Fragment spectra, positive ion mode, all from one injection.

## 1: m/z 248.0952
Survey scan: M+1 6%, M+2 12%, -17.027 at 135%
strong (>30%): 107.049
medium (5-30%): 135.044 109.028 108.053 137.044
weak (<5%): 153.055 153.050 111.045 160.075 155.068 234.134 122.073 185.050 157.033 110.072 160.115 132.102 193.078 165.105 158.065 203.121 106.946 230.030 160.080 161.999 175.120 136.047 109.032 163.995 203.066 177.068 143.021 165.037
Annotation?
Candidate ion formulas, none certain: C10H18NO4S+ 0.47. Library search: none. tR 113 s. Collision energy 15.

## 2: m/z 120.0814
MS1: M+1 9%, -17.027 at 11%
strong (>30%): 103.055 [C8H7+ (loss of NH3)] 120.081 [C8H10N+ precursor]
medium (5-30%): 118.068 117.910 118.152 102.047
weak (<5%): 104.058 114.025
What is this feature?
Ion formula probably C8H10N+. A better scan would help confirm this. tR 99 s. Collision energy 15.

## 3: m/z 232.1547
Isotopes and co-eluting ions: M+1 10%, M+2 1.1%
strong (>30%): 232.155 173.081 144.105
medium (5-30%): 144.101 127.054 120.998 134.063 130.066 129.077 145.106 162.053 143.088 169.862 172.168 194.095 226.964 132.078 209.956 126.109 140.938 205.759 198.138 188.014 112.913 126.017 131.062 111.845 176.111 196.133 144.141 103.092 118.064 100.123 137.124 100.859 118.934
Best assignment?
Ion formula probably C11H22NO4+. A better scan would help confirm this. tR 116 s. Collision energy 15.

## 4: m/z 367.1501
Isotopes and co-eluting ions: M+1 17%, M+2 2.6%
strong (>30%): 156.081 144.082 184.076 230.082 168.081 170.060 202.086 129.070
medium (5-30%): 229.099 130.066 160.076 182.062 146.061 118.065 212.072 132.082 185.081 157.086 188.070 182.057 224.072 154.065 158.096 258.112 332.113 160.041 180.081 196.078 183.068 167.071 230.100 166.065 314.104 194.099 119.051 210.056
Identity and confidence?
Neutral losses: H2O + NH3 to 332.113. Candidate ion formulas, none certain: C17H23N2O7+ 0.76; C14H27N2O7S+ 0.21. If right, neutral C17H22N2O7, [M+H]+. If C17H23N2O7+: fragments: 332.113 C17H18NO6+, 314.104 C17H16NO5+, 258.112 C15H16NO3+, 230.082 C13H12NO3+, 229.099 C13H13N2O2+, 224.072 C14H10NO2+, 202.086 C12H12NO2+, 188.070 C11H10NO2+, 184.076 C12H10NO+, 180.081 C13H10N+, 170.060 C11H8NO+, 168.081 C12H10N+, 167.071 C9H11O3+, 166.065 C12H8N+, 160.076 C10H10NO+, 158.096 C11H12N+, 156.081 C11H10N+, 154.065 C11H8N+, 146.061 C9H8NO+, 144.082 C10H10N+, 132.082 C9H10N+, 130.066 C9H8N+, 129.070 C10H9+, 118.065 C8H8N+. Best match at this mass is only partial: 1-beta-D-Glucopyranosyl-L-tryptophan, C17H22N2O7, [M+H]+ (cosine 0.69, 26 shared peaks). tR 108 s. Collision energy 15.

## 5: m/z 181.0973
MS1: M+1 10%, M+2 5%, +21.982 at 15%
strong (>30%): 135.031 110.036 137.083 122.060 [C7H8NO+ (loss of C2H5NO)]
medium (5-30%): 163.062 108.056 147.055 [C8H7N2O+ (loss of CH6O)] 135.067 136.035 108.045 [C6H6NO+ (loss of C3H7NO)] 138.068 163.066 110.072 162.078 164.064 165.067 [C8H9N2O2+ (loss of CH4)] 120.020 170.080 181.094
weak (<5%): 138.051 109.045 111.032 110.097 [C7H12N+ (loss of C2HNO2)] 119.036 138.087 109.028 166.086 111.038 124.050 136.064 162.083 137.047 123.044 137.041 148.042 124.080
What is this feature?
Ion formula probably C9H13N2O2+. tR 109 s. Collision energy 15.

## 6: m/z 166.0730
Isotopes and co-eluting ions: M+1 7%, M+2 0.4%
strong (>30%): 120.082 149.047 [C6H5N4O+ (loss of NH3)] 110.036 [C4H4N3O+ (loss of C2H4N2)] 135.031 [C5H3N4O+ (loss of CH5N)] 103.055 166.073 [C6H8N5O+ precursor]
medium (5-30%): 121.086 134.046 [C5H4N5+ (loss of CH4O)] 109.052 [C4H5N4+ (loss of C2H3NO)] 150.050
weak (<5%): 111.037 136.033 110.056 124.050 108.044 111.092 104.057 156.924
Identity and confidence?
Likely formula C6H7N5O ([M+H]+, ion C6H8N5O+). Likely class: Imidazopyrimidines. tR 103 s. Collision energy 15.
Possible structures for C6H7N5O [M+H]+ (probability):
  1-Methylguanine, Cn1c(N)nc2nc[nH]c2c1=O 0.19
  2-(methylamino)-1,7-dihydropurin-6-one, CNc1nc2nc[nH]c2c(=O)[nH]1 0.06
  Cn1c(=O)[nH]c2[nH]cnc2c1=N 0.05
  something else 0.70

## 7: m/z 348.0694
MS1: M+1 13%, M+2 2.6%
strong (>30%): 172.038 [C8H7NNaO2+] 348.070 [C14H15NNaO8+ precursor]
medium (5-30%): 132.045 [C8H6NO+] 176.070 146.062 [C9H8NO+] 173.044 104.050 [C7H6N+] 166.069 257.147 132.082 [C9H10N+] 173.073 201.128 130.067 [C9H8N+] 132.041 [C6H7NNaO+] 199.020 [C6H8NaO6+] 301.122 144.032 145.077 158.060 [C10H8NO+] 140.047 [C8H7NNa+] 171.077 [C10H12NaO+] 129.070 [C10H9+] 258.200 206.084 168.952 172.060 164.105
weak (<5%): 181.011 [C6H6NaO5+] 294.139 236.105 120.083 143.932 174.092 [C11H12NO+] 200.030 237.008 174.054
Identity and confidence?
Likely formula C14H15NO8 ([M+Na]+, ion C14H15NNaO8+). Likely class: Organooxygen compounds. A better scan would help confirm this. tR 117 s. Collision energy 15.

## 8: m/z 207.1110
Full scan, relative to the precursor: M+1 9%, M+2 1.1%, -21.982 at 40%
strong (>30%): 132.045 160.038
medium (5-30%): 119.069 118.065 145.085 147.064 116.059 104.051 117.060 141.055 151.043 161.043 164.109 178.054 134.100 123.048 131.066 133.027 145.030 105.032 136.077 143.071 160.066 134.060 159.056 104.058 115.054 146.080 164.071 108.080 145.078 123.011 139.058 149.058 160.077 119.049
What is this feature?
No confident formula. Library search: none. tR 118 s. Collision energy 15.

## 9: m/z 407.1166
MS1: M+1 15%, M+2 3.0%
strong (>30%): 231.085 407.117 [C14H24NaO12+ precursor]
medium (5-30%): 361.113 [C13H22NaO10+ (loss of CH2O2)] 122.132 302.841 209.061 [C14H9O2+]
weak (<5%): 140.914 232.092 354.725 231.065 303.737 306.001 366.786 111.079 292.882 341.068 399.449 232.085 235.086 276.974 224.976 320.909 378.670 108.956 105.078 296.874 168.919 200.946 210.056 250.953 304.798 312.322 348.047 363.235 367.780 184.973
Best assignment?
Ion formula probably C14H24NaO12+. A better scan would help confirm this. tR 94 s. Collision energy 15.

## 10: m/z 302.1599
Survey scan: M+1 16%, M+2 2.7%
strong (>30%): 129.055 [C6H9O3+]
medium (5-30%): 302.159 [C14H24NO6+ precursor] 113.061 [C6H9O2+] 101.060 [C5H9O2+] 144.102 [C7H14NO2+] 197.080 [C10H13O4+] 141.018 [C6H5O4+] 123.043 [C7H7O2+] 114.064 285.126
weak (<5%): 127.038 [C6H7O3+] 121.032 222.082 113.026 129.080 225.074 120.081 148.004 124.039 163.838 121.064 155.122 186.081 125.075 136.989 130.066 184.072 225.080 112.049 184.063 252.162 213.054 111.045 211.094 243.087 281.952
Annotation?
Ion formula probably C14H24NO6+. tR 112 s. Collision energy 15.

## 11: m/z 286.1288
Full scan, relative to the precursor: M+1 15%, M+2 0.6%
strong (>30%): 125.024 [C6H5O3+] 209.045 [C10H9O5+ (loss of C3H11NO)]
medium (5-30%): 136.015 144.102 [C7H14NO2+] 209.051 153.041 [C4H9O6+] 244.074 126.027 160.077
weak (<5%): 209.075 239.073 109.027 210.051 286.130 [C13H20NO6+ precursor] 155.088 111.045 139.007 143.034 162.969 110.036 232.059 130.067 180.976 129.099 138.054 145.062 139.961 122.065 152.110 125.072 131.061 140.015 111.040 124.012 176.073 192.067
What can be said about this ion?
Likely formula C13H19NO6 ([M+H]+, ion C13H20NO6+). tR 100 s. Collision energy 15.
Possible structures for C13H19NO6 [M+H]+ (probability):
  5-hydroxymethyl-2-furoylcarnitine, C[N+](C)(C)CC(CC(=O)[O-])OC(=O)c1ccc(CO)o1 0.51
  something else 0.49

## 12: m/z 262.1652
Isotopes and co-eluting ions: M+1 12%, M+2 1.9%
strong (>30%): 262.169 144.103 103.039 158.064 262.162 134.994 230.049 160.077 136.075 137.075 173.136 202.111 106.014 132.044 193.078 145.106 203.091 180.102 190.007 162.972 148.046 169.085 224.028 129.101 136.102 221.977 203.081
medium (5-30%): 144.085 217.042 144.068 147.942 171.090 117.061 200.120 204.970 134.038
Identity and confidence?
Neutral losses: C3H9N to 203.091. By mass alone: 103.039 C4H7O3+. No confident formula. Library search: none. tR 103 s. Collision energy 15.

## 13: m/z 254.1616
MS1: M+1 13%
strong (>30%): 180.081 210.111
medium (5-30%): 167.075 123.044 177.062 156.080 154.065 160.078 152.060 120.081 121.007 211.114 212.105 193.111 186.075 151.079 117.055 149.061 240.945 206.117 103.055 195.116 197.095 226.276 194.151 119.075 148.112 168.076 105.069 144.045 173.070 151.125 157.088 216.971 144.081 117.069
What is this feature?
Composition C11H20N5O2+; not identified further. A better scan would help confirm this. Some main peaks are unassigned, so the spectrum may be mixed. tR 106 s. Collision energy 15.

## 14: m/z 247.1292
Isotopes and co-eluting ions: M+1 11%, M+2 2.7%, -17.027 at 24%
strong (>30%): 137.047 136.063
medium (5-30%): 119.036 134.073 184.098 [C9H14NO3+ (loss of CH5NO2)] 231.078 110.034 230.103 [C10H16NO5+ (loss of NH3)] 186.097 127.054 203.121 178.068 160.077 125.071 [C6H9N2O+] 160.036 103.055 [C8H7+] 157.052 156.102 [C8H14NO2+ (loss of C2H5NO3)] 164.092 [C6H14NO4+ (loss of C4H5NO)] 205.072
weak (<5%): 153.104 185.073 148.078 130.051 162.079 188.068 219.069 156.085 182.104 191.074 196.108 157.091 188.121 202.086 141.049 165.922
What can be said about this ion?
Ion formula probably C10H19N2O5+. A better scan would help confirm this. tR 108 s. Collision energy 15.

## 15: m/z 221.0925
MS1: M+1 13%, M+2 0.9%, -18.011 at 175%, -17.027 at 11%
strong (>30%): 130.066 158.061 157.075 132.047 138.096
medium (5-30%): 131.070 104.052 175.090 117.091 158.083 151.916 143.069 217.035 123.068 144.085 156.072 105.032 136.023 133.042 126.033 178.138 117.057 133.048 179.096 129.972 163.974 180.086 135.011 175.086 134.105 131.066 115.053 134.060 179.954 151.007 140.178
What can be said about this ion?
Ion formula probably C11H13N2O3+. tR 97 s. Collision energy 15.

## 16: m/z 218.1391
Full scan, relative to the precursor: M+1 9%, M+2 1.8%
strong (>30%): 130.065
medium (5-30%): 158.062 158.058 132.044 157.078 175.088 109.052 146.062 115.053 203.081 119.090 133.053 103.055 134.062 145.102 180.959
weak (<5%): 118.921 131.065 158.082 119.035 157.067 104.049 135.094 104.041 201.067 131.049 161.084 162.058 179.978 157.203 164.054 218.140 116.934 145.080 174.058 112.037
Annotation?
Candidate ion formulas, none certain: C10H20NO4+ 0.24. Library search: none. tR 96 s. Collision energy 15.

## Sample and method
Mass spectrometer: Waters SYNAPT G2-S
